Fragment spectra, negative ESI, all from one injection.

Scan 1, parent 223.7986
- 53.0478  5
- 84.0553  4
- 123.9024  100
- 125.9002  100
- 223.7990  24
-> Likely inorganic or metal-containing ion. This scan alone may not settle the call. RT 5.2 min. Collision energy 77.

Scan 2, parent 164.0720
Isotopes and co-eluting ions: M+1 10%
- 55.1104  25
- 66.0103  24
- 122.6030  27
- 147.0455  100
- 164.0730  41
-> Ion C9H10NO2-, likely [M-H]- of C9H11NO2; structure open. This scan alone may not settle the call. RT 5.2 min. Collision energy 77.
Possible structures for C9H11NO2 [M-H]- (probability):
Phenylalanine, NC(Cc1ccccc1)C(=O)O, p=0.32
other, p=0.68

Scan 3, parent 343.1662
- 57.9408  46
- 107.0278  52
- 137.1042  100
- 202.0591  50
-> Best ion formula, uncertain: C19H23N2O4-. Some main peaks are unassigned, so the spectrum may be mixed. RT 5.2 min. Collision energy 77.

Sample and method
Organism: Escherichia coli
Instrument: Thermo Orbitrap Exploris 240
Strain: clinical isolate
Time: 4 h
Treatment: untreated growth control
Material: bacterial cell pellet
Dataset: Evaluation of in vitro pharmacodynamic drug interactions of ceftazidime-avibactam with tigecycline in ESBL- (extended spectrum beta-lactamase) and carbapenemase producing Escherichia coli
